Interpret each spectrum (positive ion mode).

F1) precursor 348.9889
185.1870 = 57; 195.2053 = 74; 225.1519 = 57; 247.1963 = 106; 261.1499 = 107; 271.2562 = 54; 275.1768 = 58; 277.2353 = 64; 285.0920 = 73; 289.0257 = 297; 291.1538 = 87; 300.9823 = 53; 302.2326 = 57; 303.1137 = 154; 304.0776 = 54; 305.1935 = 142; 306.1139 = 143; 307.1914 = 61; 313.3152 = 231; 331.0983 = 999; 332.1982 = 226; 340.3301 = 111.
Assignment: Likely inorganic or metal-containing ion. A better scan would help confirm this. tR 89.4 min.

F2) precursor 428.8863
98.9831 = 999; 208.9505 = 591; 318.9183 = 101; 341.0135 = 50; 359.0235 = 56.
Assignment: Likely inorganic or metal-containing ion. tR 90.0 min.

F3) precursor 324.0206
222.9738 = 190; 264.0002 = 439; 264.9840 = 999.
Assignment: Likely inorganic or metal-containing ion. A better scan would help confirm this. tR 89.6 min.

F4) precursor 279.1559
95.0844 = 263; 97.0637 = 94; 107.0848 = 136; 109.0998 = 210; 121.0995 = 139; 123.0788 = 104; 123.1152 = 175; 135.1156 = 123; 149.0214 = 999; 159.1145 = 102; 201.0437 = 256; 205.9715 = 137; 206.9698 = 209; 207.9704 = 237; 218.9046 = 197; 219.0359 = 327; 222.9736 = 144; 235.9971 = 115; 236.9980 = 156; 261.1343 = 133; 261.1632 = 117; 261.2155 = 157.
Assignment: By mass alone: 107.0848 C8H11+. Formula: undetermined. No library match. tR 90.0 min.

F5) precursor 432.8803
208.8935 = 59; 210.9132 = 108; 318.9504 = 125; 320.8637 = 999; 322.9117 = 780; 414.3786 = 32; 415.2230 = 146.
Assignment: Likely inorganic or metal-containing ion. A better scan would help confirm this. tR 90.0 min.

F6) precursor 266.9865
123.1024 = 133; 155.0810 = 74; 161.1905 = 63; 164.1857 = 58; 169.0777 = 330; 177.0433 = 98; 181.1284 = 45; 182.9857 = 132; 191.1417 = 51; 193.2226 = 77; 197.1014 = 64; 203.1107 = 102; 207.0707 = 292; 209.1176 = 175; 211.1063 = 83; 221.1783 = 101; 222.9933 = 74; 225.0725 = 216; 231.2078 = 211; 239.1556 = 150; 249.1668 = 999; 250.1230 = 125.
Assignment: Likely inorganic or metal-containing ion. A better scan would help confirm this. tR 89.1 min.

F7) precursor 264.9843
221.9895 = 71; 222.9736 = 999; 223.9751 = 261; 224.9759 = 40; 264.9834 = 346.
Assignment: Likely inorganic or metal-containing ion. tR 89.2 min.

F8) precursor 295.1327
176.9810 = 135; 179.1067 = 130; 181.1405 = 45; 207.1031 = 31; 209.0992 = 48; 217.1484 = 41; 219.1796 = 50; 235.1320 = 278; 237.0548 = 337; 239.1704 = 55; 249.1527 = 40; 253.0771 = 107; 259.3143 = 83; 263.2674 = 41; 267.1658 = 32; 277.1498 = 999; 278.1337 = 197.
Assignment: Tentative composition C19H19O3+. A better scan would help confirm this. Much of the strong signal is not assigned to this ion. tR 89.8 min.

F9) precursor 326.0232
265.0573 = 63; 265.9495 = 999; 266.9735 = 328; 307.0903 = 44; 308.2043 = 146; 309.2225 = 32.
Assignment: Likely inorganic or metal-containing ion. tR 89.1 min.

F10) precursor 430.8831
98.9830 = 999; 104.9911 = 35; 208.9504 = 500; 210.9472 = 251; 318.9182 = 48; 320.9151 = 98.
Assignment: Likely inorganic or metal-containing ion. tR 89.3 min.

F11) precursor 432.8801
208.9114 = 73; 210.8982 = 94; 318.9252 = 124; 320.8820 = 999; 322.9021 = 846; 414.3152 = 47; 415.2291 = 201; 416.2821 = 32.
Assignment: Likely inorganic or metal-containing ion. A better scan would help confirm this. tR 88.9 min.

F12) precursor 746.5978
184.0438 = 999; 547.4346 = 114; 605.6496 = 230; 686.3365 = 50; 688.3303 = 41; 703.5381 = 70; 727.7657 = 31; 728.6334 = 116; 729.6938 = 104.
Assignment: Ranked ion formulas (unconfirmed): C42H86NO5P2+ (44% of fragment height). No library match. tR 89.1 min.

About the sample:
Organism or sample type: Homo sapiens
MS platform: LTQ Orbitrap Velos
Preparation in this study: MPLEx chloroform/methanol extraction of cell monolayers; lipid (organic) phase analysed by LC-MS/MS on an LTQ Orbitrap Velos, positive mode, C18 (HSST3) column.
Run details: time: 7 h; treatment: pandemic H1N1 influenza virus (Cal04); method: lipidomics LC-MS/MS, positive mode, C18 column, LTQ Orbitrap Velos; strain: Calu-3; material: cultured lung cells, lipid extract; extract: MPLEx chloroform/methanol, organic phase (lipids)
Project: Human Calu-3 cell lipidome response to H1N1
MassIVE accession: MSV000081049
